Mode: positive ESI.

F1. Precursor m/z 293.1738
strong (>30%): 123.0806 293.1727
medium (5-30%): 95.0860 107.0859 109.0651 109.1015 111.0444 119.0857 121.1013 133.1012 137.0961 139.0753 149.1325 275.1641
-> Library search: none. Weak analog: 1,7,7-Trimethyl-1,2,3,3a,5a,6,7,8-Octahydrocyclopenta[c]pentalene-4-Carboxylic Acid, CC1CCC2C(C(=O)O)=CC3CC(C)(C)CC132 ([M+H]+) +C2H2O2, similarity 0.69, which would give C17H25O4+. Formula candidates: C17H25O4+ 0.89. If right, neutral C17H24O4, [M+H]+. Assuming C17H25O4+: assigned ions: 275.1641 C17H23O3+, 149.1325 C11H17+, 139.0753 C8H11O2+, 119.0857 C9H11+, 111.0444 C6H7O2+, 109.1015 C8H13+, 109.0651 C7H9O+, 107.0859 C8H11+, 95.0860 C7H11+. Losses from the precursor: H2O to 275.1641. It comes off at 8.7 min.

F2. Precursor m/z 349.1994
strong (>30%): 349.1992
medium (5-30%): 81.0705 95.0860 97.0652 107.0859 109.0651 109.1015 119.0857 121.1013 123.0806 133.1012 135.0805 261.1833 331.1904
-> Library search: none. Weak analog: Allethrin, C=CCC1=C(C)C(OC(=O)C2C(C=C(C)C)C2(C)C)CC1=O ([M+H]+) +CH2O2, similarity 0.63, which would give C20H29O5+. Formula candidates: C15H30ClN4O3+ 0.10. Losses from the precursor: H2O to 331.1904. By mass alone: 119.0857 C9H11+, 109.1015 C8H13+, 109.0651 C7H9O+, 107.0859 C8H11+, 97.0652 C6H9O+, 95.0860 C7H11+, 81.0705 C6H9+. It comes off at 8.7 min.

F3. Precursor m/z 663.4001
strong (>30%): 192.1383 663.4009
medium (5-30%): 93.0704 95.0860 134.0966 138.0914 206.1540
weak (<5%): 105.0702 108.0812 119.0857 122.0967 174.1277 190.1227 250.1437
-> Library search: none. Formula candidates: C39H55N2O7+ 0.31. By mass alone: 174.1277 C12H16N+, 138.0914 C8H12NO+, 134.0966 C9H12N+, 122.0967 C8H12N+, 119.0857 C9H11+, 108.0812 C7H10N+, 105.0702 C8H9+, 95.0860 C7H11+, 93.0704 C7H9+. It comes off at 8.8 min.

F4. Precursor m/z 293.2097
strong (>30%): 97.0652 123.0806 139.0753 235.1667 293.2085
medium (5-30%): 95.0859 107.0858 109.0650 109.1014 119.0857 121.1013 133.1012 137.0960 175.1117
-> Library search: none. Formula: undetermined. By mass alone: 119.0857 C9H11+, 109.1014 C8H13+, 109.0650 C7H9O+, 107.0858 C8H11+, 97.0652 C6H9O+, 95.0859 C7H11+. It comes off at 8.9 min.

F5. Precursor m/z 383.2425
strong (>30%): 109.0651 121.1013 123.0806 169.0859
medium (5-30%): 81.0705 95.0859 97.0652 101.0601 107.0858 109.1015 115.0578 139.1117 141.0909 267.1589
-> C21H35O6+; most likely C21H34O6 as [M+H]+. No structure assigned. It comes off at 9.0 min.
Assigned peaks: 267.1589 C15H23O4+; 169.0859 C9H13O3+; 141.0909 C8H13O2+; 139.1117 C9H15O+; 109.1015 C8H13+; 109.0651 C7H9O+; 107.0858 C8H11+; 101.0601 C5H9O2+; 97.0652 C6H9O+; 95.0859 C7H11+; 81.0705 C6H9+

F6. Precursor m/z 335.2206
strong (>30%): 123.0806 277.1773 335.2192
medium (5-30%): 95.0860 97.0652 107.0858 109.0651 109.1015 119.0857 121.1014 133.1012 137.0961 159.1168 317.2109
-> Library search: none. Formula: undetermined. Losses from the precursor: H2O to 317.2109. By mass alone: 159.1168 C12H15+, 119.0857 C9H11+, 109.1015 C8H13+, 109.0651 C7H9O+, 107.0858 C8H11+, 97.0652 C6H9O+, 95.0860 C7H11+. It comes off at 9.0 min.

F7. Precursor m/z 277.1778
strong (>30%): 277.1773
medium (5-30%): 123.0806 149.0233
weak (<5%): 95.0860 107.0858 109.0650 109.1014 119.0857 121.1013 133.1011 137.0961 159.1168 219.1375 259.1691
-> Best ion formula, uncertain: C15H26NaO3+. Another ion of the same compound would help confirm this. It comes off at 9.1 min.
Assigned peaks: 277.1773 precursor; 159.1168 C12H15+; 119.0857 C9H11+; 109.1014 C8H13+; 109.0650 C7H9O+; 107.0858 C8H11+; 95.0860 C7H11+

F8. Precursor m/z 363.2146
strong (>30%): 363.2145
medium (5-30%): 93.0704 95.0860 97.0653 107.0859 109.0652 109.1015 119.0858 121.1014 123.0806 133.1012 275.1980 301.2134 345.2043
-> C19H32NaO5+; most likely C19H32O5 as [M+Na]+. No structure assigned. Another ion of the same compound would help confirm this. It comes off at 9.2 min.
Assigned peaks: 363.2145 precursor; 345.2043 C19H30NaO4+; 275.1980 C16H28NaO2+; 119.0858 C9H11+; 109.1015 C8H13+; 109.0652 C7H9O+; 107.0859 C8H11+; 97.0653 C6H9O+; 95.0860 C7H11+; 93.0704 C7H9+

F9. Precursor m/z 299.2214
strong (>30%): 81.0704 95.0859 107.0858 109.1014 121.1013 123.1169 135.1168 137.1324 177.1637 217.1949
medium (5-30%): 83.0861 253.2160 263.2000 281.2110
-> C17H31O4+; most likely C17H30O4 as [M+H]+. No structure assigned. It comes off at 9.2 min.
Assigned peaks: 281.2110 C17H29O3+; 253.2160 C16H29O2+; 217.1949 C16H25+; 177.1637 C13H21+; 137.1324 C10H17+; 109.1014 C8H13+; 107.0858 C8H11+; 95.0859 C7H11+; 83.0861 C6H11+; 81.0704 C6H9+

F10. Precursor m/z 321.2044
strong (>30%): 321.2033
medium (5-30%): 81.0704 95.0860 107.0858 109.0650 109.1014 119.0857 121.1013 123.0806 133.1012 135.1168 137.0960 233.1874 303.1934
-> C17H30NaO4+; most likely C17H30O4 as [M+Na]+. No structure assigned. Another ion of the same compound would help confirm this. It comes off at 9.3 min.
Assigned peaks: 321.2033 precursor; 303.1934 C17H28NaO3+; 233.1874 C14H26NaO+; 119.0857 C9H11+; 109.1014 C8H13+; 109.0650 C7H9O+; 107.0858 C8H11+; 95.0860 C7H11+; 81.0704 C6H9+

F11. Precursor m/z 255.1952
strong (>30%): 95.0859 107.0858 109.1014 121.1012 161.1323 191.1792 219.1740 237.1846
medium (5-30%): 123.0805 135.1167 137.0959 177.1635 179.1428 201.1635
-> C15H27O3+; most likely C15H26O3 as [M+H]+. No structure assigned. It comes off at 9.3 min.
Assigned peaks: 237.1846 C15H25O2+; 219.1740 C15H23O+; 201.1635 C15H21+; 191.1792 C14H23+; 179.1428 C12H19O+; 177.1635 C13H21+; 161.1323 C12H17+; 109.1014 C8H13+; 107.0858 C8H11+; 95.0859 C7H11+

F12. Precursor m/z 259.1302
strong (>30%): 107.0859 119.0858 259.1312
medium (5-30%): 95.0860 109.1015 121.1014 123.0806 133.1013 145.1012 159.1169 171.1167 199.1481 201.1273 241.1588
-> C14H20NaO3+; most likely C14H20O3 as [M+Na]+. No structure assigned. Another ion of the same compound would help confirm this. It comes off at 9.5 min.
Assigned peaks: 259.1312 precursor; 201.1273 C14H17O+; 171.1167 C13H15+; 159.1169 C12H15+; 145.1012 C11H13+; 119.0858 C9H11+; 109.1015 C8H13+; 107.0859 C8H11+; 95.0860 C7H11+

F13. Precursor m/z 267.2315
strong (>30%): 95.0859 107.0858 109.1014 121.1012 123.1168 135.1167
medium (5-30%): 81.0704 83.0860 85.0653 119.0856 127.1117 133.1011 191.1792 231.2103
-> C17H31O2+; most likely C17H30O2 as [M+H]+. No structure assigned. It comes off at 9.5 min.
Assigned peaks: 191.1792 C14H23+; 127.1117 C8H15O+; 119.0856 C9H11+; 109.1014 C8H13+; 107.0858 C8H11+; 95.0859 C7H11+; 85.0653 C5H9O+; 83.0860 C6H11+; 81.0704 C6H9+

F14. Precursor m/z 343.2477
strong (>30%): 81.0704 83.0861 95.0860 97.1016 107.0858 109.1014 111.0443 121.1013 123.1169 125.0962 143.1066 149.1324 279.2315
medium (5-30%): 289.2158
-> C19H35O5+; most likely C19H34O5 as [M+H]+. No structure assigned. It comes off at 9.6 min.
Ranked candidates for C19H34O5 [M+H]+: 2,2,14,14-tetramethyl-8-oxopentadecanedioic acid, CC(C)(CCCCCC(=O)CCCCCC(C)(C)C(=O)O)C(=O)O, p=14%; not listed, p=86%
Assigned peaks: 149.1324 C11H17+; 143.1066 C8H15O2+; 125.0962 C8H13O+; 111.0443 C6H7O2+; 109.1014 C8H13+; 107.0858 C8H11+; 97.1016 C7H13+; 95.0860 C7H11+; 83.0861 C6H11+; 81.0704 C6H9+

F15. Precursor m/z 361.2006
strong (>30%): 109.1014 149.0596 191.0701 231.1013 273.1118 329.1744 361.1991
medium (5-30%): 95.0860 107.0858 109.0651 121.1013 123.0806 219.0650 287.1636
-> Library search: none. Formula: undetermined. Losses from the precursor: CH4O to 329.1744. By mass alone: 109.1014 C8H13+, 109.0651 C7H9O+, 107.0858 C8H11+, 95.0860 C7H11+. It comes off at 9.6 min.

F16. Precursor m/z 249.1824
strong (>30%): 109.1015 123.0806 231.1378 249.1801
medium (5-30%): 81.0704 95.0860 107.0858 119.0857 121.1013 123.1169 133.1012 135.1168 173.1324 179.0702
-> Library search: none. Formula: undetermined. By mass alone: 173.1324 C13H17+, 109.1015 C8H13+, 95.0860 C7H11+, 81.0704 C6H9+. It comes off at 9.6 min.

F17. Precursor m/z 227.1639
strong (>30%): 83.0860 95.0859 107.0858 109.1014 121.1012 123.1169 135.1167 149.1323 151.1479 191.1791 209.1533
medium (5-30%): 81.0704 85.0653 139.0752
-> C13H23O3+; most likely C13H22O3 as [M+H]+. No structure assigned. It comes off at 9.7 min.
Assigned peaks: 209.1533 C13H21O2+; 151.1479 C11H19+; 149.1323 C11H17+; 139.0752 C8H11O2+; 109.1014 C8H13+; 107.0858 C8H11+; 95.0859 C7H11+; 85.0653 C5H9O+; 83.0860 C6H11+; 81.0704 C6H9+

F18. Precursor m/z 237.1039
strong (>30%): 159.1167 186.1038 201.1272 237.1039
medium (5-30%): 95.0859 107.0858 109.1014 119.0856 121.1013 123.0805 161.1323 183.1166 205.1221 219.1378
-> Best ion formula, uncertain: C14H18ClO+. It comes off at 9.9 min.
Assigned peaks: 237.1039 precursor; 201.1272 C14H17O+; 183.1166 C14H15+; 161.1323 C12H17+; 159.1167 C12H15+; 119.0856 C9H11+; 109.1014 C8H13+; 107.0858 C8H11+; 95.0859 C7H11+

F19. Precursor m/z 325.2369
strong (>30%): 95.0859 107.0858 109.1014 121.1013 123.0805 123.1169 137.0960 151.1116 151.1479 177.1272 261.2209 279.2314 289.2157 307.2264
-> Ion formula C19H33O4+; adduct and structure open. It comes off at 9.9 min.
Assigned peaks: 177.1272 C12H17O+; 151.1479 C11H19+; 151.1116 C10H15O+; 109.1014 C8H13+; 107.0858 C8H11+; 95.0859 C7H11+

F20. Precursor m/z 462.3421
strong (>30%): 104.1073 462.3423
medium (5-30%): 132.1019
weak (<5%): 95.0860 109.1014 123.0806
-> Tentatively LDGCC 14:0, CCCCCCCCCCCCCC(=O)OCC(O)COC(OCC[N+](C)(C)C)C(=O)[O-] or a related isomer (C24H47NO7, [M+H]+). It comes off at 9.9 min.
Ranked candidates for C24H47NO7 [M+H]+: LDGCC 14:0, CCCCCCCCCCCCCC(=O)OCC(O)COC(OCC[N+](C)(C)C)C(=O)[O-], p=43%; not listed, p=57%
Assigned peaks: 462.3423 precursor; 132.1019 C6H14NO2+; 109.1014 C8H13+; 104.1073 C5H14NO+; 95.0860 C7H11+

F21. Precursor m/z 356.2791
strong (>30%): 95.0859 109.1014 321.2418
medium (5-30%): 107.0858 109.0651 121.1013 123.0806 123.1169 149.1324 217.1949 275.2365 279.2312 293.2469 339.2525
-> C20H38NO4+; most likely C20H34O4 as [M+NH4]+. No structure assigned. It comes off at 9.9 min.
Assigned peaks: 149.1324 C11H17+; 109.1014 C8H13+; 109.0651 C7H9O+; 107.0858 C8H11+; 95.0859 C7H11+

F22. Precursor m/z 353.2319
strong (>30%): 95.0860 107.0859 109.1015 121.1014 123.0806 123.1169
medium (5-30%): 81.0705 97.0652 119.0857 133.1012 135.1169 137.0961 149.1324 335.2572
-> C20H33O5+; most likely C20H32O5 as [M+H]+. No structure assigned. It comes off at 10.0 min.
Assigned peaks: 149.1324 C11H17+; 119.0857 C9H11+; 109.1015 C8H13+; 107.0859 C8H11+; 97.0652 C6H9O+; 95.0860 C7H11+; 81.0705 C6H9+

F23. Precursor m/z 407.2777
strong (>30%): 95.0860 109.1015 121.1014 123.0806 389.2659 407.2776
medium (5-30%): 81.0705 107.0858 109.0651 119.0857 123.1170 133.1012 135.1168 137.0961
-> Best ion formula, uncertain: C22H40NaO5+. Another ion of the same compound would help confirm this. It comes off at 10.2 min.
Assigned peaks: 407.2776 precursor; 119.0857 C9H11+; 109.1015 C8H13+; 109.0651 C7H9O+; 107.0858 C8H11+; 95.0860 C7H11+; 81.0705 C6H9+

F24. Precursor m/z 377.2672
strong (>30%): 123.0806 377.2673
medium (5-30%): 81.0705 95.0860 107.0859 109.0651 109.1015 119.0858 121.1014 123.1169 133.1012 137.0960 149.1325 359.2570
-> Best ion formula, uncertain: C21H38NaO4+. Another ion of the same compound would help confirm this. It comes off at 10.3 min.
Assigned peaks: 377.2673 precursor; 359.2570 C21H36NaO3+; 149.1325 C11H17+; 119.0858 C9H11+; 109.1015 C8H13+; 109.0651 C7H9O+; 107.0859 C8H11+; 95.0860 C7H11+; 81.0705 C6H9+

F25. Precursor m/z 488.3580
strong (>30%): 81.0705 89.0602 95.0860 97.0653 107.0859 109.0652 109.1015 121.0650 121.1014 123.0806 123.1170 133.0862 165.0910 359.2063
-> Best ion formula, uncertain: C26H50NO7+. The call may need more than this one scan. It comes off at 10.3 min.
Assigned peaks: 359.2063 C18H31O7+; 165.0910 C10H13O2+; 121.0650 C8H9O+; 109.1015 C8H13+; 109.0652 C7H9O+; 107.0859 C8H11+; 97.0653 C6H9O+; 95.0860 C7H11+; 81.0705 C6H9+

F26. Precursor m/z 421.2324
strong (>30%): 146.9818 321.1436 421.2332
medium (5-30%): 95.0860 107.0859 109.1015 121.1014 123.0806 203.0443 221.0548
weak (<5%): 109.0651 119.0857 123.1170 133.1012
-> Likely Tri(butoxyethyl)phosphate, CCCCOCCOP(=O)(OCCOCCCC)OCCOCCCC (C18H39O7P, [M+Na]+). Class: Organic phosphoric acids and derivatives. It comes off at 10.4 min.
Ranked candidates for C18H39O7P [M+Na]+: Tri(butoxyethyl)phosphate, CCCCOCCOP(=O)(OCCOCCCC)OCCOCCCC, p=78%; tris(6-hydroxyhexyl) phosphate, O=P(OCCCCCCO)(OCCCCCCO)OCCCCCCO, p=6%; tris[2-(2-methylpropoxy)ethyl] phosphate, CC(C)COCCOP(=O)(OCCOCC(C)C)OCCOCC(C)C, p=5%; not listed, p=11%
Assigned peaks: 421.2332 precursor; 321.1436 C12H27NaO6P+; 221.0548 C6H15NaO5P+; 203.0443 C6H13NaO4P+; 146.9818 C2H5NaO4P+; 119.0857 C9H11+; 109.1015 C8H13+; 109.0651 C7H9O+; 107.0859 C8H11+; 95.0860 C7H11+

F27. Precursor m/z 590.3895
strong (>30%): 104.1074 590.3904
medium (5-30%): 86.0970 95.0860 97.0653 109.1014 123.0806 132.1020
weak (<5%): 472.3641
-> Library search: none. Formula candidates: C30H56NO10+ 0.79. Assuming C30H56NO10+: peaks explained: 472.3641 C26H50NO6+, 109.1014 C8H13+, 97.0653 C6H9O+, 95.0860 C7H11+. It comes off at 10.4 min.

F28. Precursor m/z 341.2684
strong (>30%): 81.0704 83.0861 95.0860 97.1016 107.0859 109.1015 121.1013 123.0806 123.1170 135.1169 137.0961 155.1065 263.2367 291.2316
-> C20H37O4+; most likely C20H36O4 as [M+H]+. No structure assigned. It comes off at 10.7 min.
Assigned peaks: 263.2367 C18H31O+; 155.1065 C9H15O2+; 109.1015 C8H13+; 107.0859 C8H11+; 97.1016 C7H13+; 95.0860 C7H11+; 83.0861 C6H11+; 81.0704 C6H9+

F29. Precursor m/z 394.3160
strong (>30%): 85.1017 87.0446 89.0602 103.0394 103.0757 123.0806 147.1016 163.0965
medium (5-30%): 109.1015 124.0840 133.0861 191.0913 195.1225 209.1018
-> C20H44NO6+; most likely C20H40O6 as [M+NH4]+. No structure assigned. It comes off at 10.8 min.
Ranked candidates for C20H40O6 [M+NH4]+: 2-[2-[2-(2-dodecoxyethoxy)ethoxy]ethoxy]acetic acid, CCCCCCCCCCCCOCCOCCOCCOCC(=O)O, p=37%; not listed, p=63%
Assigned peaks: 209.1018 C8H17O6+; 195.1225 C8H19O5+; 191.0913 C8H15O5+; 163.0965 C7H15O4+; 147.1016 C7H15O3+; 109.1015 C8H13+; 103.0757 C5H11O2+; 103.0394 C4H7O3+; 89.0602 C4H9O2+; 87.0446 C4H7O2+; 85.1017 C6H13+

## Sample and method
Source given for the study: environmental samples
MS platform: Q Exactive
Run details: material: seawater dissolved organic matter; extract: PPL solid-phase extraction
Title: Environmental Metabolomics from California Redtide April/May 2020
